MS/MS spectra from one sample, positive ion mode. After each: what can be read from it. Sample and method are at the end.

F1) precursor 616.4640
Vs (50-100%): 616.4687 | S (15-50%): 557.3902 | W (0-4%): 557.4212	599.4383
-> Neutral losses: NH3 to 599.4383, C3H9N to 557.3902. Formula: undetermined. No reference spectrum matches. Retention 5.7 min.

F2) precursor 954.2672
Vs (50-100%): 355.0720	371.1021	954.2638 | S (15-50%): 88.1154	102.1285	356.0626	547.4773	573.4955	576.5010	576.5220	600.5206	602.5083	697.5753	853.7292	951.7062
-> Reads as siloxane background ion. A better scan would help confirm this. Retention 10.2 min.

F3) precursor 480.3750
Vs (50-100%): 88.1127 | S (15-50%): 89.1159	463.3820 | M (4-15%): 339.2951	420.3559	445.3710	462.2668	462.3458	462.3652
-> Neutral losses: C2H4O2 to 420.3559. By mass alone: 88.1127 C5H14N+. Formula: undetermined. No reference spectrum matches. Retention 4.2 min.

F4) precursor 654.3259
Vs (50-100%): 637.3041 [C33H51O8P2+ loss of NH3] | S (15-50%): 581.2411 [C29H43O8P2+ loss of C4H11N]	654.3287 [C33H54NO8P2+ precursor] | M (4-15%): 525.1790 [C25H35O8P2+ loss of C8H19N]
-> Tentatively CC(C)(C)c1ccc(OP2(=O)OCC3(CO2)COP(=O)(Oc2ccc(C(C)(C)C)cc2C(C)(C)C)OC3)c(C(C)(C)C)c1 (C33H50O8P2, [M+NH4]+). Retention 2.5 min.
Chance of each structure for C33H50O8P2 [M+NH4]+: CC(C)(C)c1ccc(OP2(=O)OCC3(CO2)COP(=O)(Oc2ccc(C(C)(C)C)cc2C(C)(C)C)OC3)c(C(C)(C)C)c1, p=64%; not listed, p=36%

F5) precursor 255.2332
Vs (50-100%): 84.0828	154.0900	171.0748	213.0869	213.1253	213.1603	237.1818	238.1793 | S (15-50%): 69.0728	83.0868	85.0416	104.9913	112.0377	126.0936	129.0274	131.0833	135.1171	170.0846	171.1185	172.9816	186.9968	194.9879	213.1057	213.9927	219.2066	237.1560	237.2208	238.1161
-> Formula: undetermined. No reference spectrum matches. Retention 17.8 min.

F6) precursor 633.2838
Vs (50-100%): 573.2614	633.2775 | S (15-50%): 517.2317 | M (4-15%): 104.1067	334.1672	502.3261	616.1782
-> Neutral losses: C2H4O2 to 573.2614. By mass alone: 104.1067 C5H14NO+. Formula: undetermined. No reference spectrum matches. Retention 1.4 min.

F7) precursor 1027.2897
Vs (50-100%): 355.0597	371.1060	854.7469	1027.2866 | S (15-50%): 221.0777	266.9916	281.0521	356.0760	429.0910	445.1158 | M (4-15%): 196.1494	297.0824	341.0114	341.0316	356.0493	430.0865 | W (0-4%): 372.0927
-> Reads as siloxane background ion. A better scan would help confirm this. Retention 10.4 min.

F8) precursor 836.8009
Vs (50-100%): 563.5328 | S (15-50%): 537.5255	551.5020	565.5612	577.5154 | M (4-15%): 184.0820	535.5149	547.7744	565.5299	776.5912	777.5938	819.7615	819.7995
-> Ion formula probably C53H106NO5+. A better scan would help confirm this. Retention 11.0 min.

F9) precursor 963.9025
Vs (50-100%): 963.9037 [C60H119N2O6+ precursor] | M (4-15%): 577.5090 [C36H67NO4+•]	605.5452 [C34H73N2O6+]	606.5427 [C38H72NO4+]	662.6094 [C42H80NO4+]	663.6190	664.6271 [C42H82NO4+]	665.6345	666.6382 [C42H84NO4+]	689.6370 [C40H85N2O6+]	690.6389 [C44H84NO4+] | W (0-4%): 575.5036	576.5064	578.5162 [C36H68NO4+]	603.5339 [C34H71N2O6+]	604.5362	633.5723	634.5729	655.4872	660.5938	661.6028 [C42H79NO4+•]	664.6786	687.6310	688.6287	692.6501	881.7733	946.8636
-> Ion formula probably C60H119N2O6+. Another ion of the same compound would help confirm this. Retention 11.3 min.

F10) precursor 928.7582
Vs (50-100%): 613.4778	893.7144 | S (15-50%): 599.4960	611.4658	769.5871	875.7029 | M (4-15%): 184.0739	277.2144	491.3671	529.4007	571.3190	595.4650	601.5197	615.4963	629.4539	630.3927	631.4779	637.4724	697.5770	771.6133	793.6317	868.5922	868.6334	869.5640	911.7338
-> Ion formula probably C57H102NO8+. Retention 8.3 min.

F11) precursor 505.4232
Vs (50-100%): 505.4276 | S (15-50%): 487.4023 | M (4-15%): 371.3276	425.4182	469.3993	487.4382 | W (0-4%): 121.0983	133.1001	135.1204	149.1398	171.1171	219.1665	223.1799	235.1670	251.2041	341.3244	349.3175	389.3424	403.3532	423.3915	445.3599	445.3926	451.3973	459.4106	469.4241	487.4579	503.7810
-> By mass alone: 171.1171 C13H15+, 149.1398 C5H17N4O+. Formula: undetermined. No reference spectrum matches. Retention 2.7 min.

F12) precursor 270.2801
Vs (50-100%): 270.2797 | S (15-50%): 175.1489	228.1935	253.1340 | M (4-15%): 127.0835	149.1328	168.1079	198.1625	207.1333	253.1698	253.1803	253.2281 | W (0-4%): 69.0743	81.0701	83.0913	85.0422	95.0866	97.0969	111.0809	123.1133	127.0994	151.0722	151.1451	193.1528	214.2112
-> Formula: undetermined. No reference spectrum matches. Retention 3.0 min.

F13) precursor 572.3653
Vs (50-100%): 572.3674 [C28H56NNaO7P+ precursor] | S (15-50%): 513.2933 [C25H47NaO7P+ loss of C3H9N] | W (0-4%): 104.1075 [C5H14NO+]	146.9818 [C2H5NaO4P+]	367.3201
-> Likely formula C28H56NO7P ([M+Na]+, ion C28H56NNaO7P+). Likely class: Glycerophospholipids. Retention 2.6 min.

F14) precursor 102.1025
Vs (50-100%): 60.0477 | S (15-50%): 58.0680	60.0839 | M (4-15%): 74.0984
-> Ion formula probably C4H12N3+. This spectrum alone may not be enough to confirm it. Some main peaks are unassigned, so the spectrum may be mixed. Retention 13.9 min.

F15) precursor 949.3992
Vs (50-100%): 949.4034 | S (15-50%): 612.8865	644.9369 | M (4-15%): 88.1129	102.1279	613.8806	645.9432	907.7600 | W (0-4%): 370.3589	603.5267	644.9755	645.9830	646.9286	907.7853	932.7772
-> By mass alone: 102.1279 C6H16N+, 88.1129 C5H14N+. Formula: undetermined. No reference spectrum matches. Retention 10.7 min.

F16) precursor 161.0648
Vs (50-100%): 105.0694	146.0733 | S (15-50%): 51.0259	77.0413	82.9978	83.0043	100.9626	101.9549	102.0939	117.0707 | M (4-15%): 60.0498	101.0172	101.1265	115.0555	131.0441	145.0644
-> Formula: undetermined. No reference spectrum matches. Retention 18.2 min.

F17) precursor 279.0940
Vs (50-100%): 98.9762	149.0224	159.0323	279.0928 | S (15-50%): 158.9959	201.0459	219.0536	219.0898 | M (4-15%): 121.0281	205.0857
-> The ion is C18H16OP+. Some main peaks are unassigned, so the spectrum may be mixed. Retention 14.9 min.

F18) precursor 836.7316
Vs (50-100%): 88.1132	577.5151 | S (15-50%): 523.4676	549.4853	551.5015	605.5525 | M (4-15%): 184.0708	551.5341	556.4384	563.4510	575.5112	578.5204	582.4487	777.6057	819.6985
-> Ion formula probably C51H98NO7+. This spectrum alone may not be enough to confirm it. Retention 9.8 min.

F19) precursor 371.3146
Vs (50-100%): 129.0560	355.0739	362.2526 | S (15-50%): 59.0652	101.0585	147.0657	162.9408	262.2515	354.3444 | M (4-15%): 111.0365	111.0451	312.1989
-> Ion formula probably C22H43O4+. Retention 5.3 min.

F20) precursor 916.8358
Vs (50-100%): 916.8271 [C58H110NO6+ precursor] | S (15-50%): 617.5452 | M (4-15%): 575.5021 [C37H67O4+]	603.5337 [C39H71O4+]	615.5309 [C40H71O4+]	619.5633 [C40H75O4+]	643.5569 [C41H73NO4+•]	898.8872 | W (0-4%): 264.2684 [C18H34N+]	591.5444	593.5568	601.5161 [C39H69O4+]	605.5484 [C39H73O4+]	614.6182	629.5514 [C41H73O4+]	634.6477 [C42H84NO2+]	645.5806 [C42H77O4+]	884.7742	899.8030 [C58H107O6+ loss of NH3]
-> The ion is C58H110NO6+. Retention 10.8 min.

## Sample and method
Study organism: Homo sapiens
Study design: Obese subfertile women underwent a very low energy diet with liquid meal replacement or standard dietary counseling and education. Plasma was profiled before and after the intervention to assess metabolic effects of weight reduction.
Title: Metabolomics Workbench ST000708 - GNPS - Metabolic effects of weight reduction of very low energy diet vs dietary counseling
Keywords: Metabolomics Workbench, ST000708, MS analysis
